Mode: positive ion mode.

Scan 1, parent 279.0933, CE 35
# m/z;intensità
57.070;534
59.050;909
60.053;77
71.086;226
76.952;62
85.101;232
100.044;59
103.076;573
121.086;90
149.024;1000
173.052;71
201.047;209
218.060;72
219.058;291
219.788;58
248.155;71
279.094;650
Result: Tentative composition C18H16OP+. The spectrum may be mixed. Elutes at 22.4 min.

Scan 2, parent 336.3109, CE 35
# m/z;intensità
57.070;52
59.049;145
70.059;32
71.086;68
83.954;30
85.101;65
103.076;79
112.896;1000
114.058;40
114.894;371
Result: Tentative composition C18H42NO4+. Some main peaks are unassigned, so the spectrum may be mixed. The spectrum may be mixed. Elutes at 22.4 min.

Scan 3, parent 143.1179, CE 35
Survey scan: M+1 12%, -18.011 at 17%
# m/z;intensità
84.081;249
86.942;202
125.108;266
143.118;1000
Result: Likely formula C7H14N2O ([M+H]+, ion C7H15N2O+). Elutes at 22.4 min.
Peaks: 143.118 C7H15N2O+ (precursor); 125.108 C7H13N2+; 84.081 C5H10N+

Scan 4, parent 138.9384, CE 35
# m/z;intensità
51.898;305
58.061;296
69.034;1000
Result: Tentative composition C4HClNaS+. This scan alone may not settle the call. Some main peaks are unassigned, so the spectrum may be mixed. The spectrum may be mixed. Elutes at 22.4 min.

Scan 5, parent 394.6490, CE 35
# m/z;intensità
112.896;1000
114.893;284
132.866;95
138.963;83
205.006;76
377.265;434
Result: Likely inorganic or metal-containing ion. This scan alone may not settle the call. Elutes at 22.4 min.

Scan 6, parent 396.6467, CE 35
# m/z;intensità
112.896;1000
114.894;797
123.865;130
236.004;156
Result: Likely inorganic or metal-containing ion. This scan alone may not settle the call. Elutes at 22.4 min.

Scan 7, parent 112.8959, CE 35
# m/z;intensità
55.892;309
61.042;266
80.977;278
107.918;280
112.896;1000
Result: Likely inorganic or metal-containing ion. Elutes at 22.4 min.

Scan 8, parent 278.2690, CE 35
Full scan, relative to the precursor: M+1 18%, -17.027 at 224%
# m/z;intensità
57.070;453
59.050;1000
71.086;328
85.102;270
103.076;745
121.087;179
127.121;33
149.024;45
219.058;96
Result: Tentatively 1-[2-(2-methoxyethoxy)ethoxy]decane, CCCCCCCCCCOCCOCCOC or a related isomer (C15H32O3, [M+NH4]+). Likely class: Organooxygen compounds. Elutes at 22.4 min.
Ranked candidates for C15H32O3 [M+NH4]+: 1-[2-(2-methoxyethoxy)ethoxy]decane, CCCCCCCCCCOCCOCCOC, p=0.52; 2-(1-decoxypropan-2-yloxy)ethanol, CCCCCCCCCCOCC(C)OCCO, p=0.04; none of these, p=0.44
Peaks: 121.087 C5H13O3+; 103.076 C5H11O2+; 85.102 C6H13+; 71.086 C5H11+; 59.050 C3H7O+; 57.070 C4H9+

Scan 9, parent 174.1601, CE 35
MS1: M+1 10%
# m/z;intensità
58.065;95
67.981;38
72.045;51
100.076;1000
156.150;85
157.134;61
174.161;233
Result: Tentatively N-[3-(3-aminopropylamino)propyl]acetamide, CC(=O)NCCCNCCCN (C8H19N3O, [M+H]+). Likely class: Carboxylic acids and derivatives. Elutes at 22.4 min.
Ranked candidates for C8H19N3O [M+H]+: N-[3-(3-aminopropylamino)propyl]acetamide, CC(=O)NCCCNCCCN, p=0.52; none of these, p=0.48
Peaks: 174.161 C8H20N3O+ (precursor); 157.134 C8H17N2O+; 156.150 C8H18N3+; 100.076 C5H10NO+; 72.045 C3H6NO+; 58.065 C3H8N+

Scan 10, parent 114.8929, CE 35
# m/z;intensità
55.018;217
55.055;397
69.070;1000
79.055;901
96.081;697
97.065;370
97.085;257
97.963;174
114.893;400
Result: Unassigned. Elutes at 22.4 min.

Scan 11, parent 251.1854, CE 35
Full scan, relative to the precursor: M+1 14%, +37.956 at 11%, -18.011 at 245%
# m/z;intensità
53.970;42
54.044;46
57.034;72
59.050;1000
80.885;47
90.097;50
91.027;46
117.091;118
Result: Tentatively Tetrapropylene glycol, CC(O)COC(C)COC(C)COC(C)CO or a related isomer (C12H26O5, [M+H]+). Likely class: Organooxygen compounds. Elutes at 22.4 min.
Ranked candidates for C12H26O5 [M+H]+: Tetrapropylene glycol, CC(O)COC(C)COC(C)COC(C)CO, p=0.32; CC(O)COCC(C)OC(C)COCC(C)O, p=0.07; 1-[2-[2-(2-hydroxypropoxy)propoxy]propoxy]propan-2-ol, CC(O)COCC(C)OCC(C)OCC(C)O, p=0.06; 3-[3-[3-(3-hydroxypropoxy)propoxy]propoxy]propan-1-ol, OCCCOCCCOCCCOCCCO, p=0.04; none of these, p=0.51
Peaks: 117.091 C6H13O2+; 59.050 C3H7O+; 57.034 C3H5O+

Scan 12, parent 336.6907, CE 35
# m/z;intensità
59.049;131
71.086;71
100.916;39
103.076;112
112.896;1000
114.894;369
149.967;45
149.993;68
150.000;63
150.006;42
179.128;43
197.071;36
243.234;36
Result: Likely inorganic or metal-containing ion. Elutes at 22.4 min.

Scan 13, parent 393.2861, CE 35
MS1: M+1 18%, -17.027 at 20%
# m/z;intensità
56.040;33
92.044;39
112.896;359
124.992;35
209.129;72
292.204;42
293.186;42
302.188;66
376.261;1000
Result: Tentatively CC(C)(C)C(=O)Nc1cc(NC(=O)C(C)(C)C)cc(NC(=O)C(C)(C)C)c1 or a related isomer (C21H33N3O3, [M+NH4]+). Likely class: Benzene and substituted derivatives. Elutes at 22.4 min.
Ranked candidates for C21H33N3O3 [M+NH4]+: CC(C)(C)C(=O)Nc1cc(NC(=O)C(C)(C)C)cc(NC(=O)C(C)(C)C)c1, p=0.43; none of these, p=0.57
Peaks: 376.261 C21H34N3O3+; 293.186 C16H25N2O3+; 292.204 C16H26N3O2+; 209.129 C11H17N2O2+

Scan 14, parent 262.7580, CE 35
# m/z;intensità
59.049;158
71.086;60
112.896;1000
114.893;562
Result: Likely inorganic or metal-containing ion. This scan alone may not settle the call. The spectrum may be mixed. Elutes at 22.4 min.

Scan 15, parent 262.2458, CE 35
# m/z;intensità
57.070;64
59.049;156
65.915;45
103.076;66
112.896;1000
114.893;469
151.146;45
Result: Composition C15H33O3+; not identified further. What was isolated is the M+1 isotope of that ion. The spectrum may be mixed. Elutes at 22.4 min.

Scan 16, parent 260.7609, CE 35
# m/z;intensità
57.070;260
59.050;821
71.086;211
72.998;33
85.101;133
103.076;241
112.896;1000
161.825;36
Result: Not annotated. The spectrum may be mixed. Elutes at 22.4 min.

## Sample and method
Organism: Vibrio cholerae
Mass spectrometer: Thermo Fusion Orbitrap
Sample: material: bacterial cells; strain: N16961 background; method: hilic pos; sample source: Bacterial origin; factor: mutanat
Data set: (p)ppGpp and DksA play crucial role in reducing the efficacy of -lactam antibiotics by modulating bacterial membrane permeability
